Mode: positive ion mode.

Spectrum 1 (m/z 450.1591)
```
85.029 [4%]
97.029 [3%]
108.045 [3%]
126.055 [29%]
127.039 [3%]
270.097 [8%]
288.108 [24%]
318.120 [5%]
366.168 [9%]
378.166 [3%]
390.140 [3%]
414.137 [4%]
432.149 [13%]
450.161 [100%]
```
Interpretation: Losses from the precursor: C5H8O4 to 318.120, C6H10O5 to 288.108, C6H12O6 to 270.097, C12H20O10 to 126.055. Small ions: 127.039 C6H7O3+, 126.055 C6H8NO2+, 108.045 C6H6NO+, 97.029 C5H5O2+, 85.029 C4H5O2+. RT = 1.7 min

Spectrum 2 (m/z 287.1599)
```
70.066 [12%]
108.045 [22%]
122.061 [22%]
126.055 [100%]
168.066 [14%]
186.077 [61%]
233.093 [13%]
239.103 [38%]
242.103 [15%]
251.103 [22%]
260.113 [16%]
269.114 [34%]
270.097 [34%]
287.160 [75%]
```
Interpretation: Losses from the precursor: C2H7N to 242.103. Small ions: 168.066 C8H10NO3+, 126.055 C6H8NO2+, 122.061 C7H8NO+, 108.045 C6H6NO+, 70.066 C4H8N+. Tentative formulas, best first: C13H23N2O5+, score 0.38. RT = 1.7 min

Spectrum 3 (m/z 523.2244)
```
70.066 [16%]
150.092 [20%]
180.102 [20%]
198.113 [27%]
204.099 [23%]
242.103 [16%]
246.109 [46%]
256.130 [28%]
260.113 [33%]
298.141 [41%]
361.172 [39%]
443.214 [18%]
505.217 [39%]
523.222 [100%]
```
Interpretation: Losses from the precursor: H2O to 505.217. Tentative formulas, best first: C20H35N4O12+, score 0.71. Top candidate: [M+H]+ of C20H34N4O12. Assuming C20H35N4O12+: peaks explained: 505.217 C20H33N4O11+, 361.172 C13H29O11+, 298.141 C13H20N3O5+, 260.113 C11H18NO6+, 256.130 C11H18N3O4+, 246.109 C9H16N3O5+, 242.103 C11H16NO5+, 204.099 C7H14N3O4+, 198.113 C10H16NO3+, 180.102 C10H14NO2+, 150.092 C9H12NO+, 70.066 C4H8N+. RT = 1.7 min

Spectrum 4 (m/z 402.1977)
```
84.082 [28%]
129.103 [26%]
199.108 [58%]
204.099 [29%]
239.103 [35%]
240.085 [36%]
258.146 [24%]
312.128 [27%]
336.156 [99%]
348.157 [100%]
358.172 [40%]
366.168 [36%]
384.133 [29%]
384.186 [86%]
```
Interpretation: Ion formula probably C16H28N5O7+. Another ion of the same compound would help confirm this. Confidence 0.79. RT = 1.7 min.
Fragment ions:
  258.146 C11H20N3O4+
  240.085 C6H14N3O7+
  239.103 C11H15N2O4+
  204.099 C7H14N3O4+
  199.108 C9H15N2O3+
  129.103 C6H13N2O+
  84.082 C5H10N+

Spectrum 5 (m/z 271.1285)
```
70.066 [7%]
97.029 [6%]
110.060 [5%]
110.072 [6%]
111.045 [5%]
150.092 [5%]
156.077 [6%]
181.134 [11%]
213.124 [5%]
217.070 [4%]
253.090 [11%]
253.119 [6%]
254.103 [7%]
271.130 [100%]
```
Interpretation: Ion formula probably C12H19N2O5+. Confidence 0.52. RT = 1.7 min.
Fragment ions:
  271.130 C12H19N2O5+ (precursor)
  254.103 C12H16NO5+
  253.119 C12H17N2O4+
  213.124 C10H17N2O3+
  181.134 C10H17N2O+
  150.092 C9H12NO+
  111.045 C6H7O2+
  110.060 C6H8NO+
  97.029 C5H5O2+
  70.066 C4H8N+

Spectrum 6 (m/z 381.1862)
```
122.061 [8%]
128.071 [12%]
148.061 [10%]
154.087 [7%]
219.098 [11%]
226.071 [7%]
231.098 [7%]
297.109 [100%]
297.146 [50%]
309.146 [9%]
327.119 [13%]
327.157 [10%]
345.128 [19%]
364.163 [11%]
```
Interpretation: Ion formula probably C15H29N2O9+. This spectrum alone may not be enough to confirm it. Confidence 0.59. RT = 1.7 min.
Fragment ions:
  364.163 C15H26NO9+
  327.157 C15H23N2O6+
  309.146 C15H21N2O5+
  297.146 C14H21N2O5+
  297.109 C13H17N2O6+
  231.098 C9H15N2O5+
  219.098 C8H15N2O5+
  154.087 C8H12NO2+
  148.061 C5H10NO4+
  128.071 C6H10NO2+
  122.061 C7H8NO+

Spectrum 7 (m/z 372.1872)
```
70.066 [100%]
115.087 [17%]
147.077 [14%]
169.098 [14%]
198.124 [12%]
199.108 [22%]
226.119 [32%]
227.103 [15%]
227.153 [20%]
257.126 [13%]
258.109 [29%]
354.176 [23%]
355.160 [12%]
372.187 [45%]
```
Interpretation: Tentative formulas, best first: C15H26N5O6+, score 0.87. Top candidate: [M+H]+ of C15H25N5O6. Assuming C15H26N5O6+: fragments: 258.109 C10H16N3O5+, 257.126 C10H17N4O4+, 227.103 C10H15N2O4+, 226.119 C10H16N3O3+, 199.108 C9H15N2O3+, 198.124 C9H16N3O2+, 169.098 C8H13N2O2+, 147.077 C5H11N2O3+, 115.087 C5H11N2O+, 70.066 C4H8N+. RT = 1.7 min

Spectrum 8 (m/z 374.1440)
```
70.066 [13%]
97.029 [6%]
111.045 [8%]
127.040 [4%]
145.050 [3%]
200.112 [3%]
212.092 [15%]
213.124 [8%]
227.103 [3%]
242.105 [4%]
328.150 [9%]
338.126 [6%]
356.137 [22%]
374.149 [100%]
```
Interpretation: Losses from the precursor: C6H10O5 to 212.092. Small ions: 145.050 C6H9O4+, 127.040 C6H7O3+, 111.045 C6H7O2+, 97.029 C5H5O2+, 70.066 C4H8N+. Tentative formulas, best first: C13H26N3NaO6P+, score 0.21. RT = 1.7 min

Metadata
Source given for the study: cereal vinegar sediment (food)
MS platform: Q Exactive HF-X
Sample: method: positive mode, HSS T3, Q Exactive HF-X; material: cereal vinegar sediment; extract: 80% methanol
Dataset: LC-MS raw data for cereal vinegar sediments
Tags: cereal vinegar sediment, LC-MS
